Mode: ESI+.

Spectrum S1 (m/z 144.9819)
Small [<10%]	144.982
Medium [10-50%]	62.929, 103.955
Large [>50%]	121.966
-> Likely inorganic or metal-containing ion. Confidence 0.80. RT = 701 s

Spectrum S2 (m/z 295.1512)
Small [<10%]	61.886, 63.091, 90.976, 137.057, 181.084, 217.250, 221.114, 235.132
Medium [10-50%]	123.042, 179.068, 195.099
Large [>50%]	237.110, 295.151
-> Ion C14H24NaO5+, likely [M+Na]+ of C14H24O5; structure open. Confidence 0.82. RT = 567 s.
Peak assignments: 295.151 C14H24NaO5+ (precursor); 237.110 C11H18NaO4+ (C3H6O lost); 235.132 C14H19O3+ (H5NaO2 lost); 195.099 C9H16NaO3+; 181.084 C8H14NaO3+; 179.068 C8H12NaO3+; 137.057 C6H10NaO2+; 123.042 C5H8NaO2+
Chance of each structure for C14H24O5 [M+Na]+: CC(CC1COC(C)(C)O1)C1OC(C)(C)OC1C=O (0.10); CC=CC1OC(C)(C)OC1C(O)C1COC(C)(C)O1 (0.05); none of these (0.85)

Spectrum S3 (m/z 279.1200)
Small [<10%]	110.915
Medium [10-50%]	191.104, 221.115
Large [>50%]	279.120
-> Tentative composition C13H20NaO5+. A better scan would help confirm this. Confidence 0.70. RT = 706 s.
Peak assignments: 279.120 C13H20NaO5+ (precursor); 221.115 C11H18NaO3+ (C2H2O2 lost); 191.104 C10H16NaO2+ (C3H4O3 lost)

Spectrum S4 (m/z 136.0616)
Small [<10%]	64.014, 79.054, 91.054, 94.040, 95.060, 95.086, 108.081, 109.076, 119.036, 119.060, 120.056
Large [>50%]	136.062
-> Ion formula C5H6N5+; adduct and structure open. RT = 706 s

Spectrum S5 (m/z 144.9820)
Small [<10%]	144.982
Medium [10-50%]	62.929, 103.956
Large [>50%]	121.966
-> Likely inorganic or metal-containing ion. Confidence 0.80. RT = 610 s

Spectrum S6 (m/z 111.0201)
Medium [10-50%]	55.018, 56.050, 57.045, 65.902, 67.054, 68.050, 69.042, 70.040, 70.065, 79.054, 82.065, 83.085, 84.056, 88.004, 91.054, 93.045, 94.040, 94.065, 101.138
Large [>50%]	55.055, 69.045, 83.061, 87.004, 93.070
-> By mass alone: 55.018 C3H3O+. RT = 561 s

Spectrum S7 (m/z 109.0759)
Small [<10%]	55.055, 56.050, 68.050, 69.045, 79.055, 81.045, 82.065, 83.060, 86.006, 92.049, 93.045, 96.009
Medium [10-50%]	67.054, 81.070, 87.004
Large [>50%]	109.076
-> Ion C6H9N2+, likely [M+H]+ of C6H8N2; structure open. RT = 555 s

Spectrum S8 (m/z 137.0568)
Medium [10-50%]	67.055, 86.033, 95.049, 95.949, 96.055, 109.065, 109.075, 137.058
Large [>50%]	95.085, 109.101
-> Tentative composition C6H10NaO2+. Possibly formed in the source. RT = 562 s

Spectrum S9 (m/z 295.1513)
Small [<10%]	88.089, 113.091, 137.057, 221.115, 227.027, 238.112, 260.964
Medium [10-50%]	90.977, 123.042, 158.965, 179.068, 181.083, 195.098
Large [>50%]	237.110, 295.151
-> Ion C14H24NaO5+, likely [M+Na]+ of C14H24O5; structure open. Confidence 0.81. RT = 627 s.
Peak assignments: 295.151 C14H24NaO5+ (precursor); 237.110 C11H18NaO4+ (C3H6O lost); 221.115 C11H18NaO3+ (C3H6O2 lost); 195.098 C9H16NaO3+; 181.083 C8H14NaO3+; 179.068 C8H12NaO3+; 137.057 C6H10NaO2+; 123.042 C5H8NaO2+
Chance of each structure for C14H24O5 [M+Na]+: CC(CC1COC(C)(C)O1)C1OC(C)(C)OC1C=O (0.10); CC=CC1OC(C)(C)OC1C(O)C1COC(C)(C)O1 (0.05); none of these (0.85)

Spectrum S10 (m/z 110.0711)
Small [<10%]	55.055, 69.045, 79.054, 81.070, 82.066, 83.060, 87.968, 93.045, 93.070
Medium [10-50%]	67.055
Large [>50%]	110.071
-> Ion formula C5H8N3+; adduct and structure open. RT = 606 s

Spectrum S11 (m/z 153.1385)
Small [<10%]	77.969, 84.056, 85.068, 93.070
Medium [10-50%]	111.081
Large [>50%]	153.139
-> Tentative composition C9H17N2+. RT = 701 s

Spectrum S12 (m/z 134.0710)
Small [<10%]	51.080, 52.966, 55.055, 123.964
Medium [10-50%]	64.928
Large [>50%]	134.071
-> Tentative composition C7H8N3+. RT = 569 s

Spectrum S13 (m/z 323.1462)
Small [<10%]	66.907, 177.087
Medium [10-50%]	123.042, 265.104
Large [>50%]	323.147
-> Tentative composition C15H24NaO6+. Confidence 0.86. RT = 584 s.
Peak assignments: 323.147 C15H24NaO6+ (precursor); 265.104 C12H18NaO5+ (C3H6O lost); 123.042 C5H8NaO2+

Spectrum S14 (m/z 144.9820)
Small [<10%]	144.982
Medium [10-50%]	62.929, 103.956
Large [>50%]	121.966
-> Likely inorganic or metal-containing ion. Confidence 0.80. RT = 641 s

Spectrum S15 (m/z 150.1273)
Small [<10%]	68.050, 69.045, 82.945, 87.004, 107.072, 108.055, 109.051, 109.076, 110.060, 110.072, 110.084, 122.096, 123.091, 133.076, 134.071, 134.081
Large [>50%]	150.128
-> Ion formula C10H16N+; adduct and structure open. RT = 707 s

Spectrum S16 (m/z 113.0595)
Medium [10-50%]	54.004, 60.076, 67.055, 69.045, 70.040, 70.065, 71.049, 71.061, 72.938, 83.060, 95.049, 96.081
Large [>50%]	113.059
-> Neutral losses: H2O to 95.049, C2H2O to 71.049, CH2O2 to 67.055. By mass alone: 95.049 C6H7O+, 83.060 C4H7N2+, 71.061 C3H7N2+, 71.049 C4H7O+, 70.040 C2H4N3+, 69.045 C3H5N2+, 67.055 C5H7+. RT = 559 s

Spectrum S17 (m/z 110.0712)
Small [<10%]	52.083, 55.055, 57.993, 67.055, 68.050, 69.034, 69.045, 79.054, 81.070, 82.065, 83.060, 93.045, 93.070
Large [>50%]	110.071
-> Ion formula C5H8N3+; adduct and structure open. RT = 659 s

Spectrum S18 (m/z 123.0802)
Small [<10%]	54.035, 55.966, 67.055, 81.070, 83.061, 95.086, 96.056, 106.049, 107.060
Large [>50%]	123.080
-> Ion C8H11O+, likely [M+H]+ of C8H10O; structure open. A better scan would help confirm this. Confidence 0.90. RT = 689 s.
Peak assignments: 123.080 C8H11O+ (precursor); 95.086 C7H11+ (CO lost); 81.070 C6H9+ (C2H2O lost); 67.055 C5H7+ (C3H4O lost)
Chance of each structure for C8H10O [M+H]+: 4-Ethylphenol, CCc1ccc(O)cc1 (0.13); 2,6-Xylenol, Cc1cccc(C)c1O (0.03); 2-Phenylethanol, OCCc1ccccc1 (0.03); none of these (0.81)

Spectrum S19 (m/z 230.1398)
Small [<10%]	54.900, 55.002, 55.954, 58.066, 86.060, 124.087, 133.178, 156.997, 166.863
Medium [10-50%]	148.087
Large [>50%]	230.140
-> Ion formula C12H16N5+; adduct and structure open. A better scan would help confirm this. RT = 705 s

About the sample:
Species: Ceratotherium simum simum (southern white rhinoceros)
MS platform: Q Exactive
This injection: extract: methanol-water (1:1); method: C18 reverse phase, positive ESI, Q Exactive; health: healthy; material: feces; setting: zoo; sex: female; latitude and longitude as deposited: 32.88 N, 117.23 W
Dataset: SD Zoo - Rhino fecal samples 2019
MassIVE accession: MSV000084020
